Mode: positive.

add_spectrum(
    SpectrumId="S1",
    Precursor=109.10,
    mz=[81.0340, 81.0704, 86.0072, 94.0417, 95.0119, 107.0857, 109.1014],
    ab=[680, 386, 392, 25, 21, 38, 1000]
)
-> Low-mass fragments fit 107.0857 C8H11+, 81.0704 C6H9+. No formula scored well. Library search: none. Eluted at 186 s.

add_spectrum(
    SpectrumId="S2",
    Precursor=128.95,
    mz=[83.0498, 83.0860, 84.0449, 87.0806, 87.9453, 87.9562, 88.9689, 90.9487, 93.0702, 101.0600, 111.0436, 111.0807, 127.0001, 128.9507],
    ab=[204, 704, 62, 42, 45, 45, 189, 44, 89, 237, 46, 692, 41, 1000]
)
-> No formula scored well. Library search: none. Eluted at 188 s.

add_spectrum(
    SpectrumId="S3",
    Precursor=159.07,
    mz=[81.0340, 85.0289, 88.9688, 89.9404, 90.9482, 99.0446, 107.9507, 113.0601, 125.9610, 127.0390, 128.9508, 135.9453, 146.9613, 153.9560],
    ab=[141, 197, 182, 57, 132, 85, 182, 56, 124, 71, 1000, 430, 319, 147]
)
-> No formula scored well. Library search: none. Eluted at 188 s.

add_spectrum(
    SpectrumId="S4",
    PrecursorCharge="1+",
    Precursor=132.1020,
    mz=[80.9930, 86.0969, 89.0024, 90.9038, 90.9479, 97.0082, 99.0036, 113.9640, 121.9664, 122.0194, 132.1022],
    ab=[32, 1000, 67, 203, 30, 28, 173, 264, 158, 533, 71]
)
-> Low-mass fragments fit 86.0969 C5H12N+. Commonly read as 86.0969 (leucine or isoleucine immonium), though other structures fit. No formula scored well. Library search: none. Eluted at 183 s.

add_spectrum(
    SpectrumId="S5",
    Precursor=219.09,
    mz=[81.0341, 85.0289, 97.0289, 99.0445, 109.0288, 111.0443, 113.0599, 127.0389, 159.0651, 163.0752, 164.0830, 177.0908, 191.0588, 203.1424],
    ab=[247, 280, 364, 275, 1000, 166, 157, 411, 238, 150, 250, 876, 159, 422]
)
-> Low-mass fragments fit 113.0599 C6H9O2+, 111.0443 C6H7O2+, 99.0445 C5H7O2+, 97.0289 C5H5O2+, 85.0289 C4H5O2+, 81.0341 C5H5O+. No formula scored well. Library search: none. Eluted at 186 s.

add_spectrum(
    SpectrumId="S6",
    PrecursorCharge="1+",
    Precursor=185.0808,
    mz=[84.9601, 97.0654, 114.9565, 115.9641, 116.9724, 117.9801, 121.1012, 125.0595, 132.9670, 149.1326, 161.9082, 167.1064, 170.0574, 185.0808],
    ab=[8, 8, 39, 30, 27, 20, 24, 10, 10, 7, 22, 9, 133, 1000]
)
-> Low-mass fragments fit 97.0654 C6H9O+. No formula scored well. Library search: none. Eluted at 182 s.

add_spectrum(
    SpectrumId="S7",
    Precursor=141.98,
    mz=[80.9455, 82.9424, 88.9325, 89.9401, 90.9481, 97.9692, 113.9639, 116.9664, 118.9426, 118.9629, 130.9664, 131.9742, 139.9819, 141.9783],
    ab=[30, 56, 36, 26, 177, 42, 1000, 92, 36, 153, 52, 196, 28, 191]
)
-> Likely inorganic or metal-containing ion. Estimated probability 0.80. Eluted at 181 s.

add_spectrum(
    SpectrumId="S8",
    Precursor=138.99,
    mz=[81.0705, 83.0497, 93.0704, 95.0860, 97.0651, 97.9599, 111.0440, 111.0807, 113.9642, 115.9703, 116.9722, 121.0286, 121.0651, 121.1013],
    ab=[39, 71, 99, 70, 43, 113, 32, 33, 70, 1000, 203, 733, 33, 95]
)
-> No formula scored well. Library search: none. Eluted at 185 s.

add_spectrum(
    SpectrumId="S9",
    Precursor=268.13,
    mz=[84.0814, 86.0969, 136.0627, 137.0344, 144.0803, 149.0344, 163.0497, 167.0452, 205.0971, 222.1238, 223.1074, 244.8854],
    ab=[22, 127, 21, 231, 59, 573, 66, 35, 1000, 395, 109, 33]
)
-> Low-mass fragments fit 144.0803 C10H10N+, 86.0969 C5H12N+. No formula scored well. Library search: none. Eluted at 183 s.

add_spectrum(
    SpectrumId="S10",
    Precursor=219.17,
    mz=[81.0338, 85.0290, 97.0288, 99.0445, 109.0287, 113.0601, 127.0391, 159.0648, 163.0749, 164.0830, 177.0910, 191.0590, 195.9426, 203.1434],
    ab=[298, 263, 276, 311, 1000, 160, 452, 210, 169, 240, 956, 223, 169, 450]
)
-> No formula scored well. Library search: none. Eluted at 186 s.

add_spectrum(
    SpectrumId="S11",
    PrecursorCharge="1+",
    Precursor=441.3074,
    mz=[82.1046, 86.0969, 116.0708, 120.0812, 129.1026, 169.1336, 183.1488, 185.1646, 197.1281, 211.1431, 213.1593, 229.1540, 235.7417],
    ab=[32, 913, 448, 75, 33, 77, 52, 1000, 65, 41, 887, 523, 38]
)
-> Low-mass fragments fit 120.0812 C8H10N+, 116.0708 C5H10NO2+, 86.0969 C5H12N+. Commonly read as 86.0969 (leucine or isoleucine immonium), though other structures fit. No formula scored well. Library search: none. Eluted at 181 s.

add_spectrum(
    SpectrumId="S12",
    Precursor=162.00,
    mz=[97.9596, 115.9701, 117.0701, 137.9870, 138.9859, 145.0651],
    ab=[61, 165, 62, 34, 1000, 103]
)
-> Likely inorganic or metal-containing ion. Estimated probability 0.80. Eluted at 188 s.

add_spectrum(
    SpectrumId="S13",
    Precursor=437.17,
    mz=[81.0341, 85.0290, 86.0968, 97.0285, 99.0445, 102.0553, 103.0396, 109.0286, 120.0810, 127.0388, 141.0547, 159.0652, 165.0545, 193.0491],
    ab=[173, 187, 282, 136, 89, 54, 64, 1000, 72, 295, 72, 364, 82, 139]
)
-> Low-mass fragments fit 141.0547 C7H9O3+, 120.0810 C8H10N+, 109.0286 C6H5O2+, 103.0396 C4H7O3+, 102.0553 C4H8NO2+, 99.0445 C5H7O2+, 97.0285 C5H5O2+, 86.0968 C5H12N+, 85.0290 C4H5O2+, 81.0341 C5H5O+. Commonly read as 86.0968 (leucine or isoleucine immonium), though other structures fit. No formula scored well. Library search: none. Eluted at 183 s.

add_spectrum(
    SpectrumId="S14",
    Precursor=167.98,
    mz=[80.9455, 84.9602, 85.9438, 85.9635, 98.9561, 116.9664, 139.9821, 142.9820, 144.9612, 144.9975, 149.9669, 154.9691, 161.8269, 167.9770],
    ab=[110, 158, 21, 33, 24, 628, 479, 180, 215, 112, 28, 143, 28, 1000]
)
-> Likely inorganic or metal-containing ion. Estimated probability 0.80. Eluted at 186 s.

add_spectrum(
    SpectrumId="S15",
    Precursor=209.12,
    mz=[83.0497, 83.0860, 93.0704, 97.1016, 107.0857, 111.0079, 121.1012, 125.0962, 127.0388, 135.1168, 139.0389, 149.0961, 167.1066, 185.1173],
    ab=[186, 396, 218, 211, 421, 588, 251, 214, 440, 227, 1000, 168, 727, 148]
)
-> No formula scored well. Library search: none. Eluted at 183 s.

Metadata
Source: Streptomyces albus
MS platform: Q Exactive
Preparation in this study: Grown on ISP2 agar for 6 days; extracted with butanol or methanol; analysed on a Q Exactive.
Strain: ATCC 21838
Time: 6 days
Medium: ISP2 agar
Extract: methanol
Data set: Streptomyces albus ATCC 21838
MassIVE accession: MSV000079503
